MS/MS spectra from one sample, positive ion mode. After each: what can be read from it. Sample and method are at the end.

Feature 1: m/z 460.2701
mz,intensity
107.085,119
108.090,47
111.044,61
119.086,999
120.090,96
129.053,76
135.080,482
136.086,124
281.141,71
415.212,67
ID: Fragments with one fitting formula: 135.080 C9H11O+, 111.044 C6H7O2+, 107.085 C8H11+. No confident formula. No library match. Retention time: 378 s.

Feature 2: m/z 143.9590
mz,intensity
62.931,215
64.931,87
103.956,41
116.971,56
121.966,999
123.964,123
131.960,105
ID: Reads as inorganic or metal-containing ion. Retention time: 706 s.

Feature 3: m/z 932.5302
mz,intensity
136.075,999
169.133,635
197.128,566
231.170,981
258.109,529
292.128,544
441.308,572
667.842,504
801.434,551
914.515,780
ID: Fragments with one fitting formula: 169.133 C9H17N2O+, 136.075 C8H10NO+. Commonly read as 136.075 (tyrosine immonium), though other structures fit. No confident formula. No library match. Retention time: 329 s.

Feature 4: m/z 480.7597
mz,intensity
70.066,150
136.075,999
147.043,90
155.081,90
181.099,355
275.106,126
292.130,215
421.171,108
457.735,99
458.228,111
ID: Fragments with one fitting formula: 155.081 C7H11N2O2+, 136.075 C8H10NO+. Commonly read as 136.075 (tyrosine immonium), though other structures fit. No confident formula. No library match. Retention time: 294 s.

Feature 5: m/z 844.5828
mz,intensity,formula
117.091,18,C6H13O2+
447.296,13,
505.339,14,
563.373,9,
621.420,21,
675.548,23,C42H76O4P+ (C5H8NNaO4 lost)
676.560,11,
679.464,24,C37H69NaO7P+ (C10H15NO lost)
795.550,11,
844.583,999,C47H84NNaO8P+ (precursor)
ID: Ion formula probably C47H84NNaO8P+. Retention time: 632 s.

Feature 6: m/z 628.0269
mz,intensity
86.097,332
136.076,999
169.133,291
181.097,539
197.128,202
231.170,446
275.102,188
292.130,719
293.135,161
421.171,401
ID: Fragments with one fitting formula: 169.133 C9H17N2O+, 136.076 C8H10NO+, 86.097 C5H12N+. Commonly read as 136.076 (tyrosine immonium), 86.097 (leucine or isoleucine immonium), though other structures fit. No confident formula. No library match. Retention time: 292 s.

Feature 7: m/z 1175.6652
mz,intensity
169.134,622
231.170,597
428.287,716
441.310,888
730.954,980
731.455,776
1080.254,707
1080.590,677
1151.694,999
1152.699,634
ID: Fragments with one fitting formula: 169.134 C9H17N2O+. No confident formula. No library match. Retention time: 304 s.

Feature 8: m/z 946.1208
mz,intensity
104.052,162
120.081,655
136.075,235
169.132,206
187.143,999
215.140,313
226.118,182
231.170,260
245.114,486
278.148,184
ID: Fragments with one fitting formula: 120.081 C8H10N+. Commonly read as 120.081 (phenylalanine immonium), though other structures fit. No confident formula. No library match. Retention time: 342 s.

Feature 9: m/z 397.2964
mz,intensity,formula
89.060,128,
93.071,65,
121.065,999,C8H9O+
122.067,88,
133.086,116,
147.080,136,C10H11O+
165.091,313,C10H13O2+
227.131,73,
247.205,223,C17H27O+ (C6H14O4 lost)
271.154,112,C14H23O5+ (C9H18 lost)
ID: Tentatively nonoxynol 4, CCCCCCCCCc1ccc(OCCOCCOCCOCCO)cc1 or a related isomer (C23H40O5, [M+H]+). Retention time: 462 s.
Candidates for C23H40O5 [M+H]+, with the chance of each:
CCCCCCC(C)(C)c1ccc(OCCOCCOCCOCCO)cc1 0.25
nonoxynol 4, CCCCCCCCCc1ccc(OCCOCCOCCOCCO)cc1 0.19
none of these 0.56

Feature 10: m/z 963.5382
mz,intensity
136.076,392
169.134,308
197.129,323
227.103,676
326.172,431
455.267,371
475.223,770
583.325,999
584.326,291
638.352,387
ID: Fragments with one fitting formula: 169.134 C9H17N2O+, 136.076 C8H10NO+. Commonly read as 136.076 (tyrosine immonium), though other structures fit. No confident formula. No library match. Retention time: 310 s.

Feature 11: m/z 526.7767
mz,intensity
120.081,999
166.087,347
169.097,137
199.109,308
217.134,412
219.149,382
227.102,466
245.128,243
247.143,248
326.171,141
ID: Fragments with one fitting formula: 166.087 C9H12NO2+, 120.081 C8H10N+. Commonly read as 120.081 (phenylalanine immonium), though other structures fit. No confident formula. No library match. Retention time: 297 s.

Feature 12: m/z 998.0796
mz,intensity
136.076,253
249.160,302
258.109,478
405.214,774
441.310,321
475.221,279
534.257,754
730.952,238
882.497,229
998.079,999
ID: Fragments with one fitting formula: 136.076 C8H10NO+. Commonly read as 136.076 (tyrosine immonium), though other structures fit. No confident formula. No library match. Retention time: 299 s.

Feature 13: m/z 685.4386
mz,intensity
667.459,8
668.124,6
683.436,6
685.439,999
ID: Ion formula probably C42H63NaO4P+. This ion alone may not settle the call. Retention time: 709 s.

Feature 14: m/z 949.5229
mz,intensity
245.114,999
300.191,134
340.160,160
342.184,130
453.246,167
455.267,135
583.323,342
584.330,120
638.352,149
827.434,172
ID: No confident formula. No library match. Retention time: 322 s.

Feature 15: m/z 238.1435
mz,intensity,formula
109.064,44,C7H9O+ (C6H11NO2 lost)
119.087,37,
121.087,62,
136.112,257,C9H14N+ (C4H6O3 lost)
137.100,43,
148.074,197,
162.092,34,
178.123,999,C11H16NO+ (C2H4O2 lost)
179.127,102,
238.145,135,C13H20NO3+ (precursor)
ID: Ion C13H20NO3+, likely [M+H]+ of C13H19NO3; structure open. This scan alone may not settle the call. Retention time: 326 s.

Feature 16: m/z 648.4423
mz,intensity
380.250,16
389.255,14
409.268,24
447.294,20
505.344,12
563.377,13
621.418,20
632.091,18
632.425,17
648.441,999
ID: Ion formula probably C39H63NNaO3S+. This scan alone may not settle the call. Retention time: 688 s.

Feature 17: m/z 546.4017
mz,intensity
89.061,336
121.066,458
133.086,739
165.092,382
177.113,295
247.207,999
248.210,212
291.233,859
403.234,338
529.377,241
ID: Ion formula probably C29H56NO8+. This scan alone may not settle the call. Retention time: 460 s.

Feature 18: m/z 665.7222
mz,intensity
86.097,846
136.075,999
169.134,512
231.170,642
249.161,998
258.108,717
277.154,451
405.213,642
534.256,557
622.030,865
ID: Fragments with one fitting formula: 169.134 C9H17N2O+. No confident formula. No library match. Retention time: 298 s.

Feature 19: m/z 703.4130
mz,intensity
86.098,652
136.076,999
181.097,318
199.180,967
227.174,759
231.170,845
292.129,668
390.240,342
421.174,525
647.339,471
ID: Fragments with one fitting formula: 136.076 C8H10NO+. Commonly read as 136.076 (tyrosine immonium), though other structures fit. No confident formula. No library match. Retention time: 304 s.

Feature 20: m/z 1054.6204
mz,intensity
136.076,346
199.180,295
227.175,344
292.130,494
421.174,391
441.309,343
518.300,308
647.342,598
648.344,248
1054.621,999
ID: Fragments with one fitting formula: 136.076 C8H10NO+. Commonly read as 136.076 (tyrosine immonium), though other structures fit. No confident formula. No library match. Retention time: 305 s.

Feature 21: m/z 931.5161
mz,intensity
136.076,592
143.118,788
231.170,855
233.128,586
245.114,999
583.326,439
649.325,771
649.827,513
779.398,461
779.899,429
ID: Fragments with one fitting formula: 143.118 C7H15N2O+. No confident formula. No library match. Retention time: 320 s.

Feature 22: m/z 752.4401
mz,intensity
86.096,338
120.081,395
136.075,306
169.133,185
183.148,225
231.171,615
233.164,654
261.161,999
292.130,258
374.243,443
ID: Fragments with one fitting formula: 120.081 C8H10N+, 86.096 C5H12N+. Commonly read as 120.081 (phenylalanine immonium), 86.096 (leucine or isoleucine immonium), though other structures fit. No confident formula. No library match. Retention time: 316 s.

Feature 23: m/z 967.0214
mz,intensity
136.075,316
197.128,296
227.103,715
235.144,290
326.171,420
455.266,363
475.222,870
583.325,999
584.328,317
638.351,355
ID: Fragments with one fitting formula: 136.075 C8H10NO+. Commonly read as 136.075 (tyrosine immonium), though other structures fit. No confident formula. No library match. Retention time: 310 s.

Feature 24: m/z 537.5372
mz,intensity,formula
254.249,21,
281.295,160,C18H37N2+
282.280,999,C18H36NO+
283.283,224,
284.285,22,
299.306,215,C18H39N2O+
300.311,55,
535.327,49,
537.531,23,C34H69N2O2+ (precursor)
ID: Tentatively N-[2-(hexadecanoylamino)ethyl]hexadecanamide, CCCCCCCCCCCCCCCC(=O)NCCNC(=O)CCCCCCCCCCCCCCC or a related isomer (C34H68N2O2, [M+H]+). Class: Fatty Acyls. Retention time: 719 s.
Candidates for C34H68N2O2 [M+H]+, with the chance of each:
N-[2-(hexadecanoylamino)ethyl]hexadecanamide, CCCCCCCCCCCCCCCC(=O)NCCNC(=O)CCCCCCCCCCCCCCC 0.68
none of these 0.32

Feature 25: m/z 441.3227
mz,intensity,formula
89.060,180,
121.065,999,C8H9O+
133.086,189,
147.081,223,
165.092,419,C10H13O2+
209.118,103,C12H17O3+
247.206,602,C17H27O+ (C8H18O5 lost)
248.211,115,
291.232,227,C19H31O2+ (C6H14O4 lost)
315.180,130,C16H27O6+ (C9H18 lost)
ID: Tentatively CCCCCCCCCc1ccc(OCCOCCOCCOCCOCCO)cc1 or a related isomer (C25H44O6, [M+H]+). Class: Phenol ethers. Retention time: 461 s.
Candidates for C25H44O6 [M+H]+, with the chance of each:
CCCCCCCCCc1ccc(OCCOCCOCCOCCOCCO)cc1 0.21
CCCCCCC(C)(C)c1ccc(OCCOCCOCCOCCOCCO)cc1 0.09
CCC(C)CCC(CC)c1ccc(OCCOCCOCCOCCOCCO)cc1 0.04
none of these 0.66

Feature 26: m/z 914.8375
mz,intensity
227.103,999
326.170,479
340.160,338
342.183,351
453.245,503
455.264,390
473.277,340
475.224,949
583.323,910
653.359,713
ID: No confident formula. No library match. Retention time: 311 s.

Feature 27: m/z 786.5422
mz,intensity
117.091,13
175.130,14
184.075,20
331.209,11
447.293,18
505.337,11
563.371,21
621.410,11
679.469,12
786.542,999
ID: Ion formula probably C46H77NO7P+. This scan alone may not settle the call. Retention time: 607 s.

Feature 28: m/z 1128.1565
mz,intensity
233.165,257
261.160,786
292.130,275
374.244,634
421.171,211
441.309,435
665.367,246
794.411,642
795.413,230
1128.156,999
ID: No confident formula. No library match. Retention time: 317 s.

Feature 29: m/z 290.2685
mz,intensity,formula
88.074,101,
118.085,90,
122.079,48,
242.248,999,C15H32NO+ (CH4O2 lost)
243.248,172,
272.256,70,
290.269,543,C16H36NO3+ (precursor)
ID: Ion formula C16H36NO3+; adduct and structure open. This scan alone may not settle the call. Retention time: 349 s.

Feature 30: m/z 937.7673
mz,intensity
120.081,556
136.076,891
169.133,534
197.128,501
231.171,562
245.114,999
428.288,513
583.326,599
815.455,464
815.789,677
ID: Fragments with one fitting formula: 169.133 C9H17N2O+, 136.076 C8H10NO+, 120.081 C8H10N+. Commonly read as 136.076 (tyrosine immonium), 120.081 (phenylalanine immonium), though other structures fit. No confident formula. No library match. Retention time: 307 s.

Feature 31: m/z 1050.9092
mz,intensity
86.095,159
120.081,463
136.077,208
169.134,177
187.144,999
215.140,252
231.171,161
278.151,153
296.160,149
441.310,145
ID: Fragments with one fitting formula: 169.134 C9H17N2O+, 120.081 C8H10N+. Commonly read as 120.081 (phenylalanine immonium), though other structures fit. No confident formula. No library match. Retention time: 340 s.

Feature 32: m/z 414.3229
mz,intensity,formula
89.061,140,
121.065,999,C8H9O+
133.086,152,
147.080,134,C10H11O+
165.092,499,C10H13O2+
209.117,109,C12H17O3+
247.206,286,
271.154,363,C14H23O5+ (C9H21N lost)
291.233,157,
293.135,190,
ID: Ion C23H44NO5+, likely [M+NH4]+ of C23H40O5; structure open. Retention time: 464 s.
Candidates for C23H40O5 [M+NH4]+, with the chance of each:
CCCCCCC(C)(C)c1ccc(OCCOCCOCCOCCO)cc1 0.30
none of these 0.70

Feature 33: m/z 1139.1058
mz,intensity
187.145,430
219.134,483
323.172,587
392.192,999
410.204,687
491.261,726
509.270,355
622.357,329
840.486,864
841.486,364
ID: No confident formula. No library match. Retention time: 318 s.

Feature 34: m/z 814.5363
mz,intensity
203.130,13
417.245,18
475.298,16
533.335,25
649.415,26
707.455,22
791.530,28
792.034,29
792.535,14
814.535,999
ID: Ion formula C47H77NO8P+; adduct and structure open. This scan alone may not settle the call. Retention time: 637 s.

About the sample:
Source given for the study: food metagenome
Instrument: maXis
This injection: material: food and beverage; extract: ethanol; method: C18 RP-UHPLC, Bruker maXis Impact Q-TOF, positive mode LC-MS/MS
Project: Global Foodomics dataset 3500
